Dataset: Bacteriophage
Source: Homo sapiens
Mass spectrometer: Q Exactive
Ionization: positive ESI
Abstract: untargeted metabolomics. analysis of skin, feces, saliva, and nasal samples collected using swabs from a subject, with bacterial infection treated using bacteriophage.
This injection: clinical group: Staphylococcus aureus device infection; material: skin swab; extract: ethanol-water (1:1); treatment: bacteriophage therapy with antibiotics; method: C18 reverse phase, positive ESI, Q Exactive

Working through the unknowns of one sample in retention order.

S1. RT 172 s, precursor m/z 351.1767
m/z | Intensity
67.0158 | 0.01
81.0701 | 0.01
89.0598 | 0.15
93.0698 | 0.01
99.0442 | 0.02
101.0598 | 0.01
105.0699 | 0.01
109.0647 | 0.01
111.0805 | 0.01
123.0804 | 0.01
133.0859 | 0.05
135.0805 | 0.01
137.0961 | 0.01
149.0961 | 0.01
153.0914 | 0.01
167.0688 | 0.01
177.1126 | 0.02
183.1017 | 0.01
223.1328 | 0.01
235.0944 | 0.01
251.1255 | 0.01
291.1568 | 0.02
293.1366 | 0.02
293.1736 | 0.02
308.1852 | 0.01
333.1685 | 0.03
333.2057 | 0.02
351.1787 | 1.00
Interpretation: Ion C17H28NaO6+, likely [M+Na]+ of C17H28O6; structure open. Estimated probability 0.75.
Annotated peaks: m/z 67.0158 C2H4NaO+; m/z 81.0701 C6H9+; m/z 89.0598 C4H9O2+; m/z 93.0698 C7H9+; m/z 99.0442 C5H7O2+; m/z 101.0598 C5H9O2+; m/z 105.0699 C8H9+; m/z 109.0647 C7H9O+; m/z 111.0805 C7H11O+; m/z 123.0804 C8H11O+; m/z 133.0859 C6H13O3+; m/z 135.0805 C9H11O+; m/z 137.0961 C9H13O+; m/z 149.0961 C10H13O+; m/z 153.0914 C9H13O2+; m/z 167.0688 C7H12NaO3+; m/z 177.1126 C8H17O4+; m/z 183.1017 C10H15O3+; m/z 223.1328 C13H19O3+; m/z 235.0944 C11H16NaO4+; m/z 251.1255 C12H20NaO4+; m/z 291.1568 C15H24NaO4+ (C2H4O2 lost); m/z 293.1366 C14H22NaO5+ (C3H6O lost); m/z 351.1787 C17H28NaO6+ (precursor)

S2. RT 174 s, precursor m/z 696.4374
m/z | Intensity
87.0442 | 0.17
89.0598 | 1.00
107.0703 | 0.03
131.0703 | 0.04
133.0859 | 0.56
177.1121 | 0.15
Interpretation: Likely HO-PEG15-OH, OCCOCCOCCOCCOCCOCCOCCOCCOCCOCCOCCOCCOCCOCCOCCO (C30H62O16, [M+NH4]+). Estimated probability 0.89.
Possible structures for C30H62O16 [M+NH4]+ (probability): 89% HO-PEG15-OH, OCCOCCOCCOCCOCCOCCOCCOCCOCCOCCOCCOCCOCCOCCOCCO; 11% none of these
Annotated peaks: m/z 87.0442 C4H7O2+; m/z 89.0598 C4H9O2+ from *CCOCCO; m/z 131.0703 C6H11O3+; m/z 133.0859 C6H13O3+ from *CCOCCOCCO; m/z 177.1121 C8H17O4+ from *CCOCCOCCOCCO

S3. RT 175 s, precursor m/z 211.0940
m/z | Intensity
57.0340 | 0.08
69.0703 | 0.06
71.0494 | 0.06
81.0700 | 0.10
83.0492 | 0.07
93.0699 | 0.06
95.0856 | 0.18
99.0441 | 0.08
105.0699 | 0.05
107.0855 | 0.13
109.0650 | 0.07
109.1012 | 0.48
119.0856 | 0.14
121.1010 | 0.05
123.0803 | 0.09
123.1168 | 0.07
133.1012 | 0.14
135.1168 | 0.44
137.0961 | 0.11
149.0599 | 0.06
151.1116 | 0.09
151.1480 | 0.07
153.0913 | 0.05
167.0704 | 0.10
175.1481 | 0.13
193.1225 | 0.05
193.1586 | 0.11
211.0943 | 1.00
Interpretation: Ion C9H16NaO4+, likely [M+Na]+ of C9H16O4; structure open. Estimated probability 0.84.
Possible structures for C9H16O4 [M+Na]+ (probability): 11% Azelaic acid, O=C(O)CCCCCCCC(=O)O; 4% 4,6-dihydroxy-3,5,7-trimethyloxepan-2-one, CC1OC(=O)C(C)C(O)C(C)C1O; 85% none of these
Annotated peaks: m/z 57.0340 C3H5O+; m/z 69.0703 C5H9+; m/z 71.0494 C4H7O+; m/z 81.0700 C6H9+; m/z 83.0492 C5H7O+; m/z 93.0699 C7H9+; m/z 95.0856 C7H11+; m/z 99.0441 C5H7O2+; m/z 105.0699 C8H9+; m/z 107.0855 C8H11+; m/z 109.0650 C7H9O+; m/z 109.1012 C8H13+; m/z 119.0856 C9H11+ (H5NaO4 lost); m/z 123.0803 C8H11O+ (CH5NaO3 lost); m/z 137.0961 C9H13O+ (H3NaO3 lost); m/z 153.0913 C9H13O2+ (H3NaO2 lost); m/z 211.0943 C9H16NaO4+ (precursor)

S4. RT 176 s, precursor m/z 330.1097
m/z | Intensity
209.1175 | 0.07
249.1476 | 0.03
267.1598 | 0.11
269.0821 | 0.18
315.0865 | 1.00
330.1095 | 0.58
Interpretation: Reads as metal adduct ion. Estimated probability 0.59.

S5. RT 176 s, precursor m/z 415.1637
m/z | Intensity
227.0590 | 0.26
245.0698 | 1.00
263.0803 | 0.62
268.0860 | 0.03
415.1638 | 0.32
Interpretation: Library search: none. No confident formula.

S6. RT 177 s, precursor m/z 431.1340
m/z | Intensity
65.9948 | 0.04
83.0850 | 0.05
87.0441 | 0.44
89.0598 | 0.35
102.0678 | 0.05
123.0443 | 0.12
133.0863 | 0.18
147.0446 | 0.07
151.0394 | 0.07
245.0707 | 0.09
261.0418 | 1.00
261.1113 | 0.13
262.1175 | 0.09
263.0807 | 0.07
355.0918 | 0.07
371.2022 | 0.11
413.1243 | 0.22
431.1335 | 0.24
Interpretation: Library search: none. No confident formula. Neutral losses: H2O to 413.1243. Small ions: 133.0863 C6H13O3+, 123.0443 C7H7O2+, 89.0598 C4H9O2+, 87.0441 C4H7O2+. Commonly read as 133.0863 (polyethylene glycol unit), 89.0598 (polyethylene glycol unit), though other structures fit.

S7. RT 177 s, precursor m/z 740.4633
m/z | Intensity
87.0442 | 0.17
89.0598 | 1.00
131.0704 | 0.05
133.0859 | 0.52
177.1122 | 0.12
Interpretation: Likely HO-PEG16-OH, OCCOCCOCCOCCOCCOCCOCCOCCOCCOCCOCCOCCOCCOCCOCCOCCO (C32H66O17, [M+NH4]+). Estimated probability 0.84.
Possible structures for C32H66O17 [M+NH4]+ (probability): 84% HO-PEG16-OH, OCCOCCOCCOCCOCCOCCOCCOCCOCCOCCOCCOCCOCCOCCOCCOCCO; 16% none of these
Annotated peaks: m/z 87.0442 C4H7O2+; m/z 89.0598 C4H9O2+ from *CCOCCO; m/z 131.0704 C6H11O3+; m/z 133.0859 C6H13O3+ from *CCOCCOCCO; m/z 177.1122 C8H17O4+ from *CCOCCOCCOCCO

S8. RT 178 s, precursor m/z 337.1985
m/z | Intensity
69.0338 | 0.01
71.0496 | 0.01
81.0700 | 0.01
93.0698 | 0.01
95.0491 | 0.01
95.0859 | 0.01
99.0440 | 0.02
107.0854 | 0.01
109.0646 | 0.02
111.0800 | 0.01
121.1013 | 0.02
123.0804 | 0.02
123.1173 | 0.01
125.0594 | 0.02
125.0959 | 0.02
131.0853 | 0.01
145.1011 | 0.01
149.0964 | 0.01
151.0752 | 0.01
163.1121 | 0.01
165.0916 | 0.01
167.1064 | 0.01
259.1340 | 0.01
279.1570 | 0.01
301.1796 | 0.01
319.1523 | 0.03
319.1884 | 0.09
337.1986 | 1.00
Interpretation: Tentative composition C17H30NaO5+. A better scan would help confirm this. Estimated probability 0.73.
Annotated peaks: m/z 69.0338 C4H5O+; m/z 71.0496 C4H7O+; m/z 81.0700 C6H9+; m/z 93.0698 C7H9+; m/z 95.0491 C6H7O+; m/z 95.0859 C7H11+; m/z 99.0440 C5H7O2+; m/z 107.0854 C8H11+; m/z 109.0646 C7H9O+; m/z 111.0800 C7H11O+; m/z 121.1013 C9H13+; m/z 123.0804 C8H11O+; m/z 123.1173 C9H15+; m/z 125.0594 C7H9O2+; m/z 125.0959 C8H13O+; m/z 131.0853 C10H11+; m/z 145.1011 C11H13+; m/z 149.0964 C10H13O+; m/z 151.0752 C9H11O2+; m/z 163.1121 C11H15O+; m/z 165.0916 C10H13O2+; m/z 167.1064 C10H15O2+; m/z 279.1570 C14H24NaO4+ (C3H6O lost); m/z 319.1884 C17H28NaO4+ (H2O lost); m/z 337.1986 C17H30NaO5+ (precursor)
